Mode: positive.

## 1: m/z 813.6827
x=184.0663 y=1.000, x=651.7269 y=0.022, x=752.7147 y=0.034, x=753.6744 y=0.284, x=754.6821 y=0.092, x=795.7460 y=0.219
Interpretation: The ion is C47H94N2O6P+. A better scan would help confirm this. Retention 23.8 min.

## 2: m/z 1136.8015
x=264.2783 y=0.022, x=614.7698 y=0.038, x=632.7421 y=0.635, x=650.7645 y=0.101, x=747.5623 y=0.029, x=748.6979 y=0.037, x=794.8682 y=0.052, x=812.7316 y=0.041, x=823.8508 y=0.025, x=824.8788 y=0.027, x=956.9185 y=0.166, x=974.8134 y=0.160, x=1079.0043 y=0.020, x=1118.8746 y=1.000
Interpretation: Best ion formula, uncertain: C60H114NO18+. A better scan would help confirm this. Much of the strong signal is not assigned to this ion. Retention 23.8 min.

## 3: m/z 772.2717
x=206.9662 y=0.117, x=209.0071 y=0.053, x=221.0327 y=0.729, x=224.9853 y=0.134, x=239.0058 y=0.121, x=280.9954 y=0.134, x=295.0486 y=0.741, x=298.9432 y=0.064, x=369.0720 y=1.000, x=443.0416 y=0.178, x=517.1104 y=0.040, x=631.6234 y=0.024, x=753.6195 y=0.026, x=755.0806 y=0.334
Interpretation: Likely siloxane background ion. A better scan would help confirm this. Confidence 0.93. Retention 23.9 min.

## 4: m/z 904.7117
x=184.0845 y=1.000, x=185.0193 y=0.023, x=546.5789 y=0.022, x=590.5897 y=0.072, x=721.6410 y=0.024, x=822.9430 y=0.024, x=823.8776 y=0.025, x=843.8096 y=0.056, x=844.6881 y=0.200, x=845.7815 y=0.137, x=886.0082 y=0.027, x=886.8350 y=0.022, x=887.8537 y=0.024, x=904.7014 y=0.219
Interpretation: Best ion formula, uncertain: C54H99NO7P+. A better scan would help confirm this. Retention 23.9 min.

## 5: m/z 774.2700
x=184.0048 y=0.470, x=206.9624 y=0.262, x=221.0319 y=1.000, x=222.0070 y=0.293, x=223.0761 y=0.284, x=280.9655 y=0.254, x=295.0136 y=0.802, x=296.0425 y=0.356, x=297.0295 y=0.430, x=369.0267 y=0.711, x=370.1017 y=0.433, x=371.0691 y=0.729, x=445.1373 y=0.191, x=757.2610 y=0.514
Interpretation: Likely siloxane background ion. A better scan would help confirm this. Confidence 0.93. Retention 23.9 min.

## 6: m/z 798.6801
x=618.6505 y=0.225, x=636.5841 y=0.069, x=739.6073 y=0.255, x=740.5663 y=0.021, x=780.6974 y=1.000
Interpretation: Best ion formula, uncertain: C47H92NO8+. A better scan would help confirm this. Much of the strong signal is not assigned to this ion. Retention 24.0 min.

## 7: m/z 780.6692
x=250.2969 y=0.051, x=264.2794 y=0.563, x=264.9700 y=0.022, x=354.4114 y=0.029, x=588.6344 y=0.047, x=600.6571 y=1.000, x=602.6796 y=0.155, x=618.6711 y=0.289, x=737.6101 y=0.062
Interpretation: The ion is C47H90NO7+. A better scan would help confirm this. Retention 24.0 min.

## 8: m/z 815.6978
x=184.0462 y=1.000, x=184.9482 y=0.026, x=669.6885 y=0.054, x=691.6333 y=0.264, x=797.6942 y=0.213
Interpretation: Best ion formula, uncertain: C47H96N2O6P+. Retention 24.0 min.

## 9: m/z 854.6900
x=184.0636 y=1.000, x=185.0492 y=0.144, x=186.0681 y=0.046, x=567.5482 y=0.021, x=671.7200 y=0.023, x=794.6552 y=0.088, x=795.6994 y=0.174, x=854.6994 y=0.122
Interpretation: Best ion formula, uncertain: C50H95NO7P+. What was isolated is the M+2 isotope of that ion. Retention 24.1 min.

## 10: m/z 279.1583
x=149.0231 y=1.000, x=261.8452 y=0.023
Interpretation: C16H23O4+; most likely C16H22O4 as [M+H]+. No structure assigned. Confidence 0.82. Retention 24.1 min.
Ranked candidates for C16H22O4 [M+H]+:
Diisobutyl phthalate, CC(C)COC(=O)c1ccccc1C(=O)OCC(C)C (0.29)
Dibutyl phthalate, CCCCOC(=O)c1ccccc1C(=O)OCCCC (0.07)
Octyl hydrogen phthalate, CCCCCCCCOC(=O)c1ccccc1C(=O)O (0.07)
2-Methyl butyl propyl phthalate, CCCOC(=O)c1ccccc1C(=O)OCC(C)CC (0.03)
none of these (0.54)
Peak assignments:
m/z 149.0231 C8H5O3+

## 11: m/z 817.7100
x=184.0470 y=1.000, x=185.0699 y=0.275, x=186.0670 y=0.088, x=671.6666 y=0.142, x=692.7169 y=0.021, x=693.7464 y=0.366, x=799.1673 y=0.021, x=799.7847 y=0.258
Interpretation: Best ion formula, uncertain: C47H98N2O6P+. A better scan would help confirm this. Retention 24.1 min.

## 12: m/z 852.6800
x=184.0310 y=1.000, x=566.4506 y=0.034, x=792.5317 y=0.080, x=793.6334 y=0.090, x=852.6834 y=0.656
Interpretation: Tentatively the lipid PC O-42:4 (C50H94NO7P, [M+H]+). A better scan would help confirm this. Confidence 0.65. Retention 24.2 min.

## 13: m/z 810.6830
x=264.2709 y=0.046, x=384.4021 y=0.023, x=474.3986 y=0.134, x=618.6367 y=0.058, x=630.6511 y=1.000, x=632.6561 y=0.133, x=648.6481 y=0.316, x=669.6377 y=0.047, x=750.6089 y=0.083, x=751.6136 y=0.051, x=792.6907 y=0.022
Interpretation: The ion is C48H92NO8+. A better scan would help confirm this. Retention 24.2 min.

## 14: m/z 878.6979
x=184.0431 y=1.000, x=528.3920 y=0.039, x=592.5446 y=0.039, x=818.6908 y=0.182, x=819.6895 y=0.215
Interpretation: Best ion formula, uncertain: C52H97NO7P+. A better scan would help confirm this. Confidence 0.77. Retention 24.2 min.
Peak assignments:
m/z 818.6908 C51H95O5P+•

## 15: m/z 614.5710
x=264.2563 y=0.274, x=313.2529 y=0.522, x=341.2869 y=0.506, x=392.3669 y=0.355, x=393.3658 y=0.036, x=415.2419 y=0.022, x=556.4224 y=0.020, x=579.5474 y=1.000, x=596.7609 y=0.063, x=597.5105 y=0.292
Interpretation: The ion is C37H76NO5+. A better scan would help confirm this. Retention 24.3 min.

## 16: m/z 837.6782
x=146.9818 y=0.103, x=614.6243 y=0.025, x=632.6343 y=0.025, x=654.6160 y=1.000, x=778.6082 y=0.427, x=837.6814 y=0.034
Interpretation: Likely the lipid SM 42:1;O2 (C47H95N2O6P, [M+Na]+). Confidence 0.83. Retention 24.3 min.
Peak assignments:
m/z 146.9818 C2H5NaO4P+
m/z 778.6082 C44H86NNaO6P+ (loss of C3H9N)
m/z 837.6814 C47H95N2NaO6P+ precursor

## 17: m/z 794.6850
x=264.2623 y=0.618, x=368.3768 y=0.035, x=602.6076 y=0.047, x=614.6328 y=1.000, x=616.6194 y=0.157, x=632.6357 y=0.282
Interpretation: C48H92NO7+; most likely C48H93NO8 as [M+H-H2O]+. No structure assigned. Confidence 0.83. Retention 24.4 min.
Peak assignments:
m/z 632.6357 C42H82NO2+

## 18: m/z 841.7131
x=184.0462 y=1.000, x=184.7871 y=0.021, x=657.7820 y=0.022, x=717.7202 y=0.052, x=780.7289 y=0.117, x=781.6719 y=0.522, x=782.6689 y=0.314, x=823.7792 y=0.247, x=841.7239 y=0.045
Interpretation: Best ion formula, uncertain: C49H98N2O6P+. A better scan would help confirm this. Retention 24.4 min.

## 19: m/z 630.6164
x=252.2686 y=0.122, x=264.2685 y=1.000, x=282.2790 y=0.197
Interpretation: Tentatively the lipid Cer 42:2;O2 (C42H81NO3, [M+H-H2O]+). Confidence 0.67. Retention 24.4 min.
Peak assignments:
m/z 252.2686 C17H34N+
m/z 264.2685 C18H34N+
m/z 282.2790 C18H36NO+

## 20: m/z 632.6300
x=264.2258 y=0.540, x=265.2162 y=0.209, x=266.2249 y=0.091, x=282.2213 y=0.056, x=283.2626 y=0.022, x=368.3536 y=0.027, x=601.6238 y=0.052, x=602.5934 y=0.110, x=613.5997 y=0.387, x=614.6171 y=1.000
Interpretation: The ion is C42H82NO2+. A better scan would help confirm this. Retention 24.5 min.

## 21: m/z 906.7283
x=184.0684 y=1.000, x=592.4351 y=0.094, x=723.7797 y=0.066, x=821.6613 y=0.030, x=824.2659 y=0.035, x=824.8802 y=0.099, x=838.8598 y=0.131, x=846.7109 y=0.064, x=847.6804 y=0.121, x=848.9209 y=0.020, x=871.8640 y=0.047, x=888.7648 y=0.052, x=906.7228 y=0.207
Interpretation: Best ion formula, uncertain: C54H101NO7P+. Much of the strong signal is not assigned to this ion. Retention 24.6 min.

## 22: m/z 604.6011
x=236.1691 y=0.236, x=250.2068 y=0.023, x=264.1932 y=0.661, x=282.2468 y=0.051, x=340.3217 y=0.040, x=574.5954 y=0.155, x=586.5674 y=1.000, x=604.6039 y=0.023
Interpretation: The ion is C40H78NO2+. A better scan would help confirm this. Retention 24.6 min.

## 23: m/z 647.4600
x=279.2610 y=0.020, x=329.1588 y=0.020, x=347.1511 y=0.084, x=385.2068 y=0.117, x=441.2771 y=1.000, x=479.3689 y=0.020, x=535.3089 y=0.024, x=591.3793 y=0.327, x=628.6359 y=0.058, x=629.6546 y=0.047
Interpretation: Best ion formula, uncertain: C42H64O3P+. A better scan would help confirm this. Retention 24.7 min.

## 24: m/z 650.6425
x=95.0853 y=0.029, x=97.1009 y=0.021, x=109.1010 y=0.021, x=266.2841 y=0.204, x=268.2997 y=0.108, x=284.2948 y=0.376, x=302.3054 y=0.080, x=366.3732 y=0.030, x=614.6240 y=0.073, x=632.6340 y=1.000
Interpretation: Tentatively the lipid Cer 42:1;O2 (C42H83NO3, [M+H]+). Confidence 0.67. Retention 24.7 min.
Peak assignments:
m/z 266.2841 C18H36N+
m/z 268.2997 C18H38N+
m/z 284.2948 C18H38NO+
m/z 302.3054 C18H40NO2+
m/z 614.6240 C42H80NO+ (loss of 2 H2O)
m/z 632.6340 C42H82NO2+ (loss of H2O)

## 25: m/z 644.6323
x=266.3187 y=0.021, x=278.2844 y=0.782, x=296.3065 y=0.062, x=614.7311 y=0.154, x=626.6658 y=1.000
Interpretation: The ion is C43H82NO2+. A better scan would help confirm this. Much of the strong signal is not assigned to this ion. Retention 24.7 min.

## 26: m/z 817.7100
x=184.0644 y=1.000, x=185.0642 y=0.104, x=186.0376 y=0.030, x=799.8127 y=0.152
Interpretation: Tentatively the lipid SM 42:0;O2 (C47H97N2O6P, [M+H]+). A better scan would help confirm this. Confidence 0.55. Retention 24.8 min.

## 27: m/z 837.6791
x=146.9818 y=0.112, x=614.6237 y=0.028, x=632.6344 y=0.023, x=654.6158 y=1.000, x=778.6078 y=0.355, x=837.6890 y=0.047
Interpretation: Likely the lipid SM 42:1;O2 (C47H95N2O6P, [M+Na]+). Confidence 0.83. Retention 24.8 min.
Peak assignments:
m/z 146.9818 C2H5NaO4P+
m/z 778.6078 C44H86NNaO6P+ (loss of C3H9N)
m/z 837.6890 C47H95N2NaO6P+ precursor

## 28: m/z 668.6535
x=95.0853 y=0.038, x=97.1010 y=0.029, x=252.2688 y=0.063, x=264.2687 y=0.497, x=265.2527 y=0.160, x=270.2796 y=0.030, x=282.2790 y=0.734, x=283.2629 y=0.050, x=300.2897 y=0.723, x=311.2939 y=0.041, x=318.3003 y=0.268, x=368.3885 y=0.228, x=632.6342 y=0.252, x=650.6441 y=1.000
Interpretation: Likely the lipid Cer 42:0;O3 (C42H85NO4, [M+H]+). Confidence 0.74. Retention 24.8 min.
Peak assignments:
m/z 252.2688 C17H34N+
m/z 264.2687 C18H34N+
m/z 265.2527 C18H33O+
m/z 282.2790 C18H36NO+
m/z 283.2629 C18H35O2+
m/z 300.2897 C18H38NO2+
m/z 311.2939 C20H39O2+
m/z 318.3003 C18H40NO3+
m/z 368.3885 C24H50NO+
m/z 632.6342 C42H82NO2+ (loss of 2 H2O)
m/z 650.6441 C42H84NO3+ (loss of H2O)

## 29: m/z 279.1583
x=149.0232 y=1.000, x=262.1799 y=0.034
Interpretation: C16H23O4+; most likely C16H22O4 as [M+H]+. No structure assigned. Confidence 0.89. Retention 24.8 min.
Ranked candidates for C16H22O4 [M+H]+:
Diisobutyl phthalate, CC(C)COC(=O)c1ccccc1C(=O)OCC(C)C (0.29)
Dibutyl phthalate, CCCCOC(=O)c1ccccc1C(=O)OCCCC (0.07)
Octyl hydrogen phthalate, CCCCCCCCOC(=O)c1ccccc1C(=O)O (0.06)
MEHP, CCCCC(CC)COC(=O)c1ccccc1C(=O)O (0.05)
none of these (0.53)
Peak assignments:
m/z 149.0232 C8H5O3+

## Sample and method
Source: Homo sapiens
MS platform: LTQ Velos ETD
Clinical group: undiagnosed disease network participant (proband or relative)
Method: LC-MS/MS lipidomics, positive mode
Material: blood plasma
Dataset: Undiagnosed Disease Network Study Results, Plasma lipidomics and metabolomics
